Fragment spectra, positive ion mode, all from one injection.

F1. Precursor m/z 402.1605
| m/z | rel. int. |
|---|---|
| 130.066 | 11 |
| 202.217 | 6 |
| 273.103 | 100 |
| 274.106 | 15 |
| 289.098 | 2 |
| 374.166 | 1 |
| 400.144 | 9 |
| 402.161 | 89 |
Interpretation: Candidate ion formulas, none certain: C18H30NO5P2+ (79% of fragment height). Low-mass fragments fit 130.066 C9H8N+. Retention time: 10.5 min.

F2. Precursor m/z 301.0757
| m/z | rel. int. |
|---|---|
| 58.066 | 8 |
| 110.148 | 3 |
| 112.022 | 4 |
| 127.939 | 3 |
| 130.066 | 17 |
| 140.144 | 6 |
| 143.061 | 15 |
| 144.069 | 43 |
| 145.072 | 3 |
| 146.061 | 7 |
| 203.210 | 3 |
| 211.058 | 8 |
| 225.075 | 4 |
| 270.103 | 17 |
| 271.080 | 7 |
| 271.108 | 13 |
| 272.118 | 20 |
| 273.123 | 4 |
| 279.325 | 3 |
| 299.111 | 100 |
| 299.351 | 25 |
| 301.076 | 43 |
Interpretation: Ion formula probably C18H15NaOP+. This ion alone may not settle the call. Retention time: 10.5 min.

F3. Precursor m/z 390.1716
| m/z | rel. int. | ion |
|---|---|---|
| 71.086 | 2 |  |
| 144.069 | 2 |  |
| 145.077 | 4 |  |
| 146.061 | 3 |  |
| 149.024 | 14 |  |
| 219.092 | 4 |  |
| 233.108 | 3 |  |
| 234.116 | 15 | C16H14N2+• |
| 235.119 | 2 |  |
| 246.103 | 100 | C16H12N3+ |
| 247.107 | 13 |  |
| 261.114 | 5 | C16H13N4+ |
| 269.107 | 1 |  |
| 297.114 | 21 | C19H13N4+ (C6H7N lost) |
| 298.117 | 4 |  |
| 349.051 | 1 |  |
| 362.166 | 2 |  |
| 373.145 | 11 |  |
| 374.149 | 2 |  |
| 390.172 | 28 | C25H20N5+ precursor |
Interpretation: Ion formula probably C25H20N5+. Retention time: 10.6 min.

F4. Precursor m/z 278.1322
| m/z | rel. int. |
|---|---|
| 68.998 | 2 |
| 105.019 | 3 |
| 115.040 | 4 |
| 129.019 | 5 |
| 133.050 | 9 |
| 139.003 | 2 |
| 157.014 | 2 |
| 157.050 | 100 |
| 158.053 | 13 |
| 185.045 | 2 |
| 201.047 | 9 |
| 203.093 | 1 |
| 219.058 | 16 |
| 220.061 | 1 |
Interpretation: [M+H]+ of C12H20O7, probably Triethyl citrate, CCOC(=O)CC(O)(CC(=O)OCC)C(=O)OCC. Likely class: Carboxylic acids and derivatives. The selected precursor is its M+1 isotope peak. Retention time: 10.5 min.

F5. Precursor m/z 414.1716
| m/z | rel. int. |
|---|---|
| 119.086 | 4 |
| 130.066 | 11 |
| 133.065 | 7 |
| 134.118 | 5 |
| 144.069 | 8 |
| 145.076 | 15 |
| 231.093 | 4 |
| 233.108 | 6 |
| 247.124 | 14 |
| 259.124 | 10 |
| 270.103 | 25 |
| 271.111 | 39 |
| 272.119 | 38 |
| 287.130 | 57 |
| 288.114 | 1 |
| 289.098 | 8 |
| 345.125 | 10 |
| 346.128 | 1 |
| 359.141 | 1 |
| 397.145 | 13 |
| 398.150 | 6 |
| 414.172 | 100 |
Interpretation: Neutral losses: NH3 to 397.145. Low-mass fragments fit 145.076 C9H9N2+, 134.118 C6H16NO2+, 130.066 C9H8N+, 119.086 C9H11+. Possible markers: 130.066 (indole methylene). Retention time: 10.5 min.

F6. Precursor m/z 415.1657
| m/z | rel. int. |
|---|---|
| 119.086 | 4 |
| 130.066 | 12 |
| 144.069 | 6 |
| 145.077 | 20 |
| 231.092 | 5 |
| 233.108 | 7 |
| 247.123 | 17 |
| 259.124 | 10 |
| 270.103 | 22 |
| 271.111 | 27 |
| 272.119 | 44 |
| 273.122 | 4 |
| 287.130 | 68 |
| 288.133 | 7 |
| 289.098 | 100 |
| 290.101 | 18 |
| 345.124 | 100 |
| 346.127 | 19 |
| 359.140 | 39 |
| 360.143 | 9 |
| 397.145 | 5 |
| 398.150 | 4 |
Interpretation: Low-mass fragments fit 145.077 C9H9N2+, 130.066 C9H8N+. Retention time: 10.5 min.

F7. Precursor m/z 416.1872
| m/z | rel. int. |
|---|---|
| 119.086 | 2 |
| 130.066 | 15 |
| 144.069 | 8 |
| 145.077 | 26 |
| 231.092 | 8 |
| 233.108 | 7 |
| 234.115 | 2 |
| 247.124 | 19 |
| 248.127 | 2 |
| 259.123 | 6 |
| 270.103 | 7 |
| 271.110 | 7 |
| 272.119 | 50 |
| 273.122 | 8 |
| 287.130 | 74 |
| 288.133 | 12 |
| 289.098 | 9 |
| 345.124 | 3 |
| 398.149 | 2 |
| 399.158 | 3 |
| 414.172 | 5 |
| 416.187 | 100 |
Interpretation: Low-mass fragments fit 145.077 C9H9N2+, 130.066 C9H8N+. Possible markers: 130.066 (indole methylene). Retention time: 10.5 min.

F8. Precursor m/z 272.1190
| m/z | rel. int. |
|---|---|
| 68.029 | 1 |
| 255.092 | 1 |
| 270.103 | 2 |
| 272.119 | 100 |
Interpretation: Composition C18H14N3+; not identified further. Retention time: 10.7 min.

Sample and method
Species: Homo sapiens
MS platform: Q Exactive
Sample: material: cultured cells
Data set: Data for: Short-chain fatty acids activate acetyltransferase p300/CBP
